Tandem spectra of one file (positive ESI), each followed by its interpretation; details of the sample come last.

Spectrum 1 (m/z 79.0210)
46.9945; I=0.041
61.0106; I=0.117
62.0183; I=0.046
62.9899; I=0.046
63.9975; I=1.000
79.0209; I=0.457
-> Likely Dimethyl sulfoxide, C[S+](C)[O-] (C2H6OS, [M+H]+). Confidence 0.78. Elutes at 9.8 min.
Peak formulas, by exact mass: 46.9945 CH3S+ (loss of CH4O); 61.0106 C2H5S+ (loss of H2O); 62.9899 CH3OS+ (loss of CH4); 79.0209 precursor
Ranked candidates for C2H6OS [M+H]+: Dimethyl sulfoxide, C[S+](C)[O-] 0.78; not listed 0.22

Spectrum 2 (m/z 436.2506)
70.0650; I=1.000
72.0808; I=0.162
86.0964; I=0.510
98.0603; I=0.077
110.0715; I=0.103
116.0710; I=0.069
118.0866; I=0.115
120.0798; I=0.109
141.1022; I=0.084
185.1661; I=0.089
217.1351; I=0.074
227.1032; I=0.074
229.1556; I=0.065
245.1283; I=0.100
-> Fragments with one fitting formula: 141.1022 C7H13N2O+, 118.0866 C5H12NO2+, 116.0710 C5H10NO2+, 110.0715 C5H8N3+, 98.0603 C5H8NO+, 86.0964 C5H12N+, 72.0808 C4H10N+, 70.0650 C4H8N+. Often a marker: 70.0650 (proline immonium); isomers are possible. No confident formula. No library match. Elutes at 9.8 min.

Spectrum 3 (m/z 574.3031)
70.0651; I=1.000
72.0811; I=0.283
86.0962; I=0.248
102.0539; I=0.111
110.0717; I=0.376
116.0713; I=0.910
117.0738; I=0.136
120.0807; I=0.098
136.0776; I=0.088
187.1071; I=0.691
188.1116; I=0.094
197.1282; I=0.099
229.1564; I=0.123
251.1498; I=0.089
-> Fragments with one fitting formula: 120.0807 C8H10N+, 116.0713 C5H10NO2+, 110.0717 C5H8N3+, 86.0962 C5H12N+, 72.0811 C4H10N+, 70.0651 C4H8N+. Often a marker: 110.0717 (histidine immonium), 86.0962 (leucine or isoleucine immonium), 70.0651 (proline immonium); isomers are possible. No confident formula. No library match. Elutes at 9.8 min.

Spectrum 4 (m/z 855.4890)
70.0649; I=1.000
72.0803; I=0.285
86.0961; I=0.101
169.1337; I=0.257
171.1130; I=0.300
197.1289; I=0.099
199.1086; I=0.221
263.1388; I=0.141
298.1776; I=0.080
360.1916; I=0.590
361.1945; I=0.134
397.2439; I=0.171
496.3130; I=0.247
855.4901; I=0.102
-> Fragments with one fitting formula: 171.1130 C8H15N2O2+, 169.1337 C9H17N2O+, 86.0961 C5H12N+, 72.0803 C4H10N+, 70.0649 C4H8N+. Often a marker: 70.0649 (proline immonium); isomers are possible. No confident formula. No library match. Elutes at 9.8 min.

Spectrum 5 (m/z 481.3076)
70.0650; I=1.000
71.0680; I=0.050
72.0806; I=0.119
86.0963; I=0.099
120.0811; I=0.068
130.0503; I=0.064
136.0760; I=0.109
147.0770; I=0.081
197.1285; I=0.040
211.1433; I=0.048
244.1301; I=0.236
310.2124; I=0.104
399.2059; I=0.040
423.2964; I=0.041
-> Fragments with one fitting formula: 147.0770 C5H11N2O3+, 136.0760 C8H10NO+, 130.0503 C5H8NO3+, 120.0811 C8H10N+, 86.0963 C5H12N+, 72.0806 C4H10N+, 70.0650 C4H8N+. Often a marker: 70.0650 (proline immonium); isomers are possible. No confident formula. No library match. Elutes at 9.8 min.

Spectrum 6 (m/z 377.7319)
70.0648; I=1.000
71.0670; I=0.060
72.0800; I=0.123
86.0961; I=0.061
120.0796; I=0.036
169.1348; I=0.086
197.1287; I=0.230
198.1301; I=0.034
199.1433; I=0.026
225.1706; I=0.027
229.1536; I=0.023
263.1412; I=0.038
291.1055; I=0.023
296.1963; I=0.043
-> Fragments with one fitting formula: 86.0961 C5H12N+, 70.0648 C4H8N+. Often a marker: 70.0648 (proline immonium); isomers are possible. No confident formula. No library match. Elutes at 9.9 min.

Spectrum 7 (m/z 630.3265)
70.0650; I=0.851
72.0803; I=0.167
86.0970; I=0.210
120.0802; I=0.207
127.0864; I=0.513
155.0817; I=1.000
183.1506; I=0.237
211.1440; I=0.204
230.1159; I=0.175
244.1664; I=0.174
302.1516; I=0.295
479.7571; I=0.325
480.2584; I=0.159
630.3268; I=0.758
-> Tentative composition C30H44N7O8+. The call may need more than this one scan. Confidence 0.57. Elutes at 9.9 min.
Peak formulas, by exact mass: 70.0650 C4H8N+; 72.0803 C4H10N+; 86.0970 C5H12N+; 120.0802 C8H10N+; 127.0864 C6H11N2O+; 155.0817 C7H11N2O2+; 211.1440 C11H19N2O2+; 230.1159 C10H12N7+; 244.1664 C11H22N3O3+; 302.1516 C18H22O4+•; 630.3268 precursor
Ranked candidates for C30H43N7O8 [M+H]+: NCCCCC(NC(=O)C1CCC(=O)N1)C(=O)NC(Cc1ccccc1)C(=O)N1CCCC1C(=O)NC(CCC(N)=O)C(=O)O (in silico) 0.11; not listed 0.89

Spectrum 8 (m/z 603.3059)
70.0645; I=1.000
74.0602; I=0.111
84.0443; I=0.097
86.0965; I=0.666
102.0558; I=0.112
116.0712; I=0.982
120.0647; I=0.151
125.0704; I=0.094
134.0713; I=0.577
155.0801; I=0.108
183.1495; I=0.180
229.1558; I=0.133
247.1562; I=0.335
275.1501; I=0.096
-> Fragments with one fitting formula: 134.0713 C7H8N3+, 116.0712 C5H10NO2+, 86.0965 C5H12N+, 84.0443 C4H6NO+, 74.0602 C3H8NO+. Often a marker: 86.0965 (leucine or isoleucine immonium); isomers are possible. No confident formula. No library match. Elutes at 9.9 min.

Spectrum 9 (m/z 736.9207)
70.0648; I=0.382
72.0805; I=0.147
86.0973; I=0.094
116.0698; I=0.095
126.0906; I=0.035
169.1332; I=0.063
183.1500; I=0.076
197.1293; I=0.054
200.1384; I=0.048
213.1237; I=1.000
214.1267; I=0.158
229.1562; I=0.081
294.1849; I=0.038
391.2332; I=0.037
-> Fragments with one fitting formula: 72.0805 C4H10N+, 70.0648 C4H8N+. Often a marker: 70.0648 (proline immonium); isomers are possible. No confident formula. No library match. Elutes at 9.9 min.

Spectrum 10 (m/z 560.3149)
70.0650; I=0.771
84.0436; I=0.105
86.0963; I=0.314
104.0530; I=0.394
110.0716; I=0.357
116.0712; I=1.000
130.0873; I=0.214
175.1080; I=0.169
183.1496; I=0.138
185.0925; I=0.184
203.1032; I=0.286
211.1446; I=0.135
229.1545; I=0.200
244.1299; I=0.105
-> Fragments with one fitting formula: 116.0712 C5H10NO2+, 110.0716 C5H8N3+, 86.0963 C5H12N+, 70.0650 C4H8N+. Often a marker: 110.0716 (histidine immonium), 86.0963 (leucine or isoleucine immonium), 70.0650 (proline immonium); isomers are possible. Ranked ion formulas (unconfirmed): C30H46N3O5S+ (score 0.08, explains 85%). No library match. Elutes at 9.9 min.

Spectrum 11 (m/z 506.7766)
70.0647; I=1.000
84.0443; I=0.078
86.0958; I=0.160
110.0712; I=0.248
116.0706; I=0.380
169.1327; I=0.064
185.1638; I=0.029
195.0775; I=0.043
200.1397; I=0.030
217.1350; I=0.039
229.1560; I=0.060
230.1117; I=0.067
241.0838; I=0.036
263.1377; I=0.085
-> Fragments with one fitting formula: 116.0706 C5H10NO2+, 110.0712 C5H8N3+, 84.0443 C4H6NO+, 70.0647 C4H8N+. Often a marker: 110.0712 (histidine immonium), 70.0647 (proline immonium); isomers are possible. No confident formula. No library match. Elutes at 9.9 min.

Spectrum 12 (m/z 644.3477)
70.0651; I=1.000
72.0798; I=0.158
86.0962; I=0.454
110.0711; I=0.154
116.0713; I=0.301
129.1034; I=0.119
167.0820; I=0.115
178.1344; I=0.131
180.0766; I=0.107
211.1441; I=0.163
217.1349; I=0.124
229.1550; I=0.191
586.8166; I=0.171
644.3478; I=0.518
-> Fragments with one fitting formula: 167.0820 C8H11N2O2+, 116.0713 C5H10NO2+, 110.0711 C5H8N3+, 86.0962 C5H12N+, 70.0651 C4H8N+. Often a marker: 110.0711 (histidine immonium), 86.0962 (leucine or isoleucine immonium), 70.0651 (proline immonium); isomers are possible. No confident formula. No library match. Elutes at 9.9 min.

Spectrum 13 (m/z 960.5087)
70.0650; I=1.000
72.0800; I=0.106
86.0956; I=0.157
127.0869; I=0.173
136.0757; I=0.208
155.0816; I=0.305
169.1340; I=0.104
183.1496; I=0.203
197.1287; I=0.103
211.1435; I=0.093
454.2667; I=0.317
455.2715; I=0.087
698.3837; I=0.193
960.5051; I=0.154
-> Fragments with one fitting formula: 169.1340 C9H17N2O+, 155.0816 C7H11N2O2+, 136.0757 C8H10NO+, 127.0869 C6H11N2O+, 70.0650 C4H8N+. Often a marker: 136.0757 (tyrosine immonium), 70.0650 (proline immonium); isomers are possible. No confident formula. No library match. Elutes at 9.8 min.

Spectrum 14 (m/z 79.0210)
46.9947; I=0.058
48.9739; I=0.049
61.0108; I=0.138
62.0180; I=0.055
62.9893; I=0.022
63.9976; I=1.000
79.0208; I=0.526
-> Likely Dimethyl sulfoxide, C[S+](C)[O-] (C2H6OS, [M+H]+). Confidence 0.78. Elutes at 9.9 min.
Peak formulas, by exact mass: 46.9947 CH3S+ (loss of CH4O); 48.9739 HOS+ (loss of C2H6); 61.0108 C2H5S+ (loss of H2O); 79.0208 precursor
Ranked candidates for C2H6OS [M+H]+: Dimethyl sulfoxide, C[S+](C)[O-] 0.78; not listed 0.22

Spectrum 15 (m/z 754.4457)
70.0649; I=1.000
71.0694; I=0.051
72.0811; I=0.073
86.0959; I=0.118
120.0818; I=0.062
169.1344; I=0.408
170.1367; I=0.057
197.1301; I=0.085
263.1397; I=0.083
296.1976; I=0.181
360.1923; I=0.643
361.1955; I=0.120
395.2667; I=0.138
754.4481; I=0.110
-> Fragments with one fitting formula: 169.1344 C9H17N2O+, 86.0959 C5H12N+, 72.0811 C4H10N+, 70.0649 C4H8N+. Often a marker: 70.0649 (proline immonium); isomers are possible. No confident formula. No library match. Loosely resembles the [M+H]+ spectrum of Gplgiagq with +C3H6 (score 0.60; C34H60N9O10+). Elutes at 9.9 min.

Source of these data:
Source: Pseudomonas aeruginosa
Mass spectrometer: timsTOF Pro
Preparation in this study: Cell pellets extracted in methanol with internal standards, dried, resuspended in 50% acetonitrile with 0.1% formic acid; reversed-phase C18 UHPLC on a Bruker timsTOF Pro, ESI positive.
This injection: extract: methanol; time: grown to OD600 about 2; method: reversed-phase C18 LC-MS, ESI positive, timsTOF Pro; strain: isolate CH4528; material: bacterial cell pellet; medium: LB medium
Project: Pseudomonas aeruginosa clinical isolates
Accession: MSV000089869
